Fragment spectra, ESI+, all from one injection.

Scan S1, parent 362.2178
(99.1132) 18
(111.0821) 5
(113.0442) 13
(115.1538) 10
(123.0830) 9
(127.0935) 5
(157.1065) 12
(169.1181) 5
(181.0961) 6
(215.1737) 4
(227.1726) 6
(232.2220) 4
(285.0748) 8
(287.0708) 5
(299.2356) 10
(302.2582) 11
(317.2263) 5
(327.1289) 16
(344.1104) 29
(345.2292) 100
Ion formula C17H32NO7+; adduct and structure open. This scan alone may not settle the call. Some main peaks are unassigned, so the spectrum may be mixed. tR 174 s.

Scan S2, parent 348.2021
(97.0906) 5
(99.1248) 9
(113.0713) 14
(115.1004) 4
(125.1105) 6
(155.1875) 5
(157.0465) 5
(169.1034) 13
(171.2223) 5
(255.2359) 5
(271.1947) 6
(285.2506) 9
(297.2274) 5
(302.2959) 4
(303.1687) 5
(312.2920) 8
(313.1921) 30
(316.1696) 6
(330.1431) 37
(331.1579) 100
Tentative composition C16H30NO7+. This scan alone may not settle the call. Some main peaks are unassigned, so the spectrum may be mixed. tR 177 s.

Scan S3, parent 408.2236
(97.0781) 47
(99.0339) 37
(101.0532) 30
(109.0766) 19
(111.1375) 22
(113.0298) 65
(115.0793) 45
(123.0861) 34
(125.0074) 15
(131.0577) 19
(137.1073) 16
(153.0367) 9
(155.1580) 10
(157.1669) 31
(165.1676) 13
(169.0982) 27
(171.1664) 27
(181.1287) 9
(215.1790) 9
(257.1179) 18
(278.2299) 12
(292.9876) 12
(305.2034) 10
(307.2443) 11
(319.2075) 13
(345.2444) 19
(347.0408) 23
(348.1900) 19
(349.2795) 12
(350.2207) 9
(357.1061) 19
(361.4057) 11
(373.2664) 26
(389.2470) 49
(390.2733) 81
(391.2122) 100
Low-mass fragments fit 137.1073 C8H13N2+, 109.0766 C6H9N2+. No confident formula. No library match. tR 181 s.

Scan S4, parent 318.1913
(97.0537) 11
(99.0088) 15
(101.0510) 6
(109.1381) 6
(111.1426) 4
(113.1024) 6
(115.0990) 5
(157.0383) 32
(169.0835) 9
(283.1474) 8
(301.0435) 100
Ion formula C15H28NO6+; adduct and structure open. This scan alone may not settle the call. Some main peaks are unassigned, so the spectrum may be mixed. tR 184 s.

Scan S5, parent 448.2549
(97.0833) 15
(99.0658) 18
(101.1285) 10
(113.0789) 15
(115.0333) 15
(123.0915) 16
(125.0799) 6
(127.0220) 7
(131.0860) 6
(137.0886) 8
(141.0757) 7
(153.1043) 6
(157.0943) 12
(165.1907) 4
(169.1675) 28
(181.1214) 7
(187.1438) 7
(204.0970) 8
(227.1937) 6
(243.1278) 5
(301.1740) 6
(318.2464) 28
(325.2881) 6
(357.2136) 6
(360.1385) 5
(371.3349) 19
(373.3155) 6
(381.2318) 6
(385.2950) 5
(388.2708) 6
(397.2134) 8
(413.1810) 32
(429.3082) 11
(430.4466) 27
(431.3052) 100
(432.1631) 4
Low-mass fragments fit 131.0860 C10H11+, 123.0915 C7H11N2+. No confident formula. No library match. tR 185 s.

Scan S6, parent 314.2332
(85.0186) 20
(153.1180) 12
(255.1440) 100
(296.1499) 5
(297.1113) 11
Tentative composition C17H32NO4+. This scan alone may not settle the call. tR 187 s.

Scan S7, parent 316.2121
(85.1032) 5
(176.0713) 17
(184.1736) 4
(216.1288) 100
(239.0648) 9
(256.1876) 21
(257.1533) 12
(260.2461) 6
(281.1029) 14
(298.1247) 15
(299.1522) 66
Tentative composition C16H30NO5+. This scan alone may not settle the call. Some main peaks are unassigned, so the spectrum may be mixed. tR 188 s.

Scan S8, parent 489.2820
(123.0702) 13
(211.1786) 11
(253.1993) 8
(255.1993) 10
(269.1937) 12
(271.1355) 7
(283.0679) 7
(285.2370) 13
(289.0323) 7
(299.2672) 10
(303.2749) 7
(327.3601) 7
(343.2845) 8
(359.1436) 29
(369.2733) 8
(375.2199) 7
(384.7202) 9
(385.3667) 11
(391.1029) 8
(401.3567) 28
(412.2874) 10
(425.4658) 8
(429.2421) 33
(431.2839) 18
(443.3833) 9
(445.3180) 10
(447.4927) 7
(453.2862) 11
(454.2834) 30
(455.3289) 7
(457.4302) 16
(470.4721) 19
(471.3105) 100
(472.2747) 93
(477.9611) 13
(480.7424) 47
Tentative composition C26H42NaO7+. Some main peaks are unassigned, so the spectrum may be mixed. tR 189 s.

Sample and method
Organism: Homo sapiens
MS platform: LTQ Velos ETD
This injection: method: LC-MS/MS lipidomics positive mode; material: blood plasma; clinical group: reference population, no known metabolic disease
Project: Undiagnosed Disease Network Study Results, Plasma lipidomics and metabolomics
